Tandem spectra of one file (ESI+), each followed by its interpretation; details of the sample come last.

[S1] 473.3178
473.3178|68.1 precursor
419.2676|11.2
418.2753|9.0
417.2532|45.1 C25H38O3P+ loss of C4H8
417.2202|9.5
362.1907|27.9
361.1907|100.0 C21H30O3P+ loss of C8H16
361.0923|10.0
306.1294|26.4
305.1286|74.8 C17H22O3P+ loss of C12H24
250.0719|24.9
249.0624|68.6
173.0037|7.0
148.1196|7.7
Annotation?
Likely formula C29H45O3P ([M+H]+, ion C29H46O3P+). This scan alone may not settle the call. (p = 0.74). Retention time: 492 s.
Chance of each structure for C29H45O3P [M+H]+: bis(2,4-ditert-butylphenyl) methyl phosphite, COP(Oc1ccc(C(C)(C)C)cc1C(C)(C)C)Oc1ccc(C(C)(C)C)cc1C(C)(C)C (0.17); CC(C)(C)c1ccc(OP(C)(=O)Oc2ccc(C(C)(C)C)cc2C(C)(C)C)c(C(C)(C)C)c1 (0.15); something else (0.68)

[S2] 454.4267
454.4259|58.4 precursor
438.4310|20.1
437.4154|30.4
436.4171|100.0 C28H54NO2+ loss of H2O
413.2665|23.0
408.4216|13.0 C27H54NO+ loss of CH2O2
302.8547|8.0
270.3189|40.7
268.2995|12.7 C18H38N+ loss of C10H18O3
184.1322|61.7 C10H18NO2+
166.1236|24.2 C10H16NO+
138.1266|44.5 C9H16N+
121.0989|13.6
83.0857|20.1 C6H11+
Which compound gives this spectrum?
[M+H]+ of C28H55NO3; a weak lead is 10-(octadecylamino)-10-oxodecanoic acid, CCCCCCCCCCCCCCCCCCNC(=O)CCCCCCCCC(=O)O or something close to it. Class: Fatty Acyls. (p = 0.62). Retention time: 492 s.
Chance of each structure for C28H55NO3 [M+H]+: 10-(octadecylamino)-10-oxodecanoic acid, CCCCCCCCCCCCCCCCCCNC(=O)CCCCCCCCC(=O)O (0.62); something else (0.38)

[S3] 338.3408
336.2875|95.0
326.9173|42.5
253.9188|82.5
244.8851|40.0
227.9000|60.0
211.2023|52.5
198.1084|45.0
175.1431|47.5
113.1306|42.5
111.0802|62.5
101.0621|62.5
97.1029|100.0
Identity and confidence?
Composition C22H44NO+; not identified further. This scan alone may not settle the call. Retention time: 455 s.

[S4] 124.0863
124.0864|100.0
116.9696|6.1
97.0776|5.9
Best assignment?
Tentative composition C6H10N3+. This scan alone may not settle the call. Retention time: 468 s.

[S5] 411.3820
411.3806|3.9 precursor
409.3514|3.4
394.3709|3.9
393.3740|8.0 C26H49O2+ loss of H2O
371.1523|5.9
352.1698|3.1
288.9724|3.2
267.2664|11.0 C18H35O+ loss of C8H16O2
243.9387|3.1
167.0604|4.1
127.1095|14.8
110.1044|4.8
109.1015|100.0 C8H13+
79.0558|3.6
What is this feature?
Composition C26H51O3+; not identified further. This scan alone may not settle the call. (p = 0.92). Retention time: 493 s.
Chance of each structure for C26H50O3 [M+H]+: 4-(oxolan-2-yl)butan-2-yl octadecanoate, CCCCCCCCCCCCCCCCCC(=O)OC(C)CCC1CCCO1 (0.10); something else (0.90)

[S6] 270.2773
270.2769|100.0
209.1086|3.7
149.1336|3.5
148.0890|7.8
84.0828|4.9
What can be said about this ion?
Tentative composition C17H36NO+. This scan alone may not settle the call. Retention time: 473 s.

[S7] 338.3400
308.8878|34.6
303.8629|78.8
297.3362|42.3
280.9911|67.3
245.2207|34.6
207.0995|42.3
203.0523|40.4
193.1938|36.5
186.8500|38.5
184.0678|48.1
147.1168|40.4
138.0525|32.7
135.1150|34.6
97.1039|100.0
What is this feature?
Tentative composition C22H44NO+. This scan alone may not settle the call. Retention time: 455 s.

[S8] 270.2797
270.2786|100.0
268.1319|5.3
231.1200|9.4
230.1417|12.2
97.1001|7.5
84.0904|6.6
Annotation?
Tentative composition C17H36NO+. Retention time: 471 s.

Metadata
Organism or sample type: Homo sapiens
Acquired on: impact
Study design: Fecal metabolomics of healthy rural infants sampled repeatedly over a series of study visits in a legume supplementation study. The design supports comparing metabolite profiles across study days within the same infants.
Sample metadata: material: feces; time: day 6; method: C18 reverse phase, ESI positive, Maxis Impact HD; clinical group: healthy; extract: ethanol-water (9:1)
Project: Malawi Legume Study
